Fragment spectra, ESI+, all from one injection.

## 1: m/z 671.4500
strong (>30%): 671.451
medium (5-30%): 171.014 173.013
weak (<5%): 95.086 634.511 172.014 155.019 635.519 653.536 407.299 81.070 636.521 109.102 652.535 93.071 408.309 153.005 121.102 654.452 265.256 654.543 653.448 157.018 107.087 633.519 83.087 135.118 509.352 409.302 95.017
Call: Low-mass fragments fit 135.118 C10H15+, 109.102 C8H13+, 95.086 C7H11+, 81.070 C6H9+. tR 6.4 min.

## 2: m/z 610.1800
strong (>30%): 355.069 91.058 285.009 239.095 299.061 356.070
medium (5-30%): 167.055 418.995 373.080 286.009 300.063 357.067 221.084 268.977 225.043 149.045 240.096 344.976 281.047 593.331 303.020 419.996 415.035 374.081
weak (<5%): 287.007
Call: Likely siloxane background ion. tR 6.4 min.

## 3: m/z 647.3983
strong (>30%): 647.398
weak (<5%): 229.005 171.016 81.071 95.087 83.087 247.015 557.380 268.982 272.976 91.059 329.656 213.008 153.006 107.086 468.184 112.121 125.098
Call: Low-mass fragments fit 107.086 C8H11+, 95.087 C7H11+. tR 6.4 min.

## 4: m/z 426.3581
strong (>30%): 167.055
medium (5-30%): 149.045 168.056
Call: Likely siloxane background ion. tR 6.4 min.

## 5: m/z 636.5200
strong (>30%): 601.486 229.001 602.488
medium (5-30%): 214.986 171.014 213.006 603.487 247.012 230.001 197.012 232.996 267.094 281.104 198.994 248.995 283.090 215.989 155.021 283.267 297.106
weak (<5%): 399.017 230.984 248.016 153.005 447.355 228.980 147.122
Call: Best ion formula, uncertain: C38H70NO6+. tR 6.5 min.

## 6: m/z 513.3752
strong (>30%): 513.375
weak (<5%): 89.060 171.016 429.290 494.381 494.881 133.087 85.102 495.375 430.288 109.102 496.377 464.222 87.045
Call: Low-mass fragments fit 89.060 C4H9O2+, 85.102 C6H13+. tR 6.5 min.

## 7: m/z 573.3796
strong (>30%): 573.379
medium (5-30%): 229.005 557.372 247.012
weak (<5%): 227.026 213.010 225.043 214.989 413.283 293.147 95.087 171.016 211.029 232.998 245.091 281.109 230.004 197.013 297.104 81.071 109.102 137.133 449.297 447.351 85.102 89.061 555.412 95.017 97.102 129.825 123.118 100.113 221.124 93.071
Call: Low-mass fragments fit 137.133 C10H17+, 109.102 C8H13+, 97.102 C7H13+, 89.061 C4H9O2+. tR 6.5 min.

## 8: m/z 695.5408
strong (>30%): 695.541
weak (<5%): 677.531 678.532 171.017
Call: Likely inorganic or metal-containing ion. tR 6.5 min.

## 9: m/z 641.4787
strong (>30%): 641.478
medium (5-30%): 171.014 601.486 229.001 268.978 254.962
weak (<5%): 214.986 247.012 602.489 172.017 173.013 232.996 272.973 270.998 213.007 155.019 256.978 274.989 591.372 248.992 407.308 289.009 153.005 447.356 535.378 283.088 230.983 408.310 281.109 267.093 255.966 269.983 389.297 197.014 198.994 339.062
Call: Best ion formula, uncertain: C38H66NaO6+. Another ion of the same compound would help confirm this. tR 6.5 min.

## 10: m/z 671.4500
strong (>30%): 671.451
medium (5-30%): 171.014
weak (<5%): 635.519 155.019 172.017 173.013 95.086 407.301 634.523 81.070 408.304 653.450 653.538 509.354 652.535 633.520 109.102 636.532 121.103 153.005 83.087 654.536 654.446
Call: Low-mass fragments fit 95.086 C7H11+, 81.070 C6H9+. tR 6.5 min.

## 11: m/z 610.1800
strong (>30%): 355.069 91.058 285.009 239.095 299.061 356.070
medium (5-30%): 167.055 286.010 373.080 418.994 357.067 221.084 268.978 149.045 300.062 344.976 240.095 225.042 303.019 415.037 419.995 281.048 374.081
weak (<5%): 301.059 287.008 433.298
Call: Likely siloxane background ion. tR 6.5 min.

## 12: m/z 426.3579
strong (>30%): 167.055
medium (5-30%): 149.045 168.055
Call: Likely siloxane background ion. tR 6.5 min.

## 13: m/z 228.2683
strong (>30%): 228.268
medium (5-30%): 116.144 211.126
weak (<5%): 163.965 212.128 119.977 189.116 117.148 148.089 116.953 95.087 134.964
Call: Best ion formula, uncertain: C15H34N+. A better scan would help confirm this. tR 6.6 min.
Peak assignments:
116.144 = C7H18N+
228.268 = precursor

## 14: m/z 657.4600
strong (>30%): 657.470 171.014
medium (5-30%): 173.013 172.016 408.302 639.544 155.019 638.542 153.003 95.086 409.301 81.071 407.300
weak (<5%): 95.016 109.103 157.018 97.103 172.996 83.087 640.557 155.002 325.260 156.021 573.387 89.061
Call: Low-mass fragments fit 95.086 C7H11+, 81.071 C6H9+. tR 6.6 min.

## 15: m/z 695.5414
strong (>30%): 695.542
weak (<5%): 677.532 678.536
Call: Likely inorganic or metal-containing ion. A better scan would help confirm this. tR 6.6 min.

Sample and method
Instrument: Q Exactive
Run type: blank
Title: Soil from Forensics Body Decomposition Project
Keywords: Corpse, Swab, Decomposition
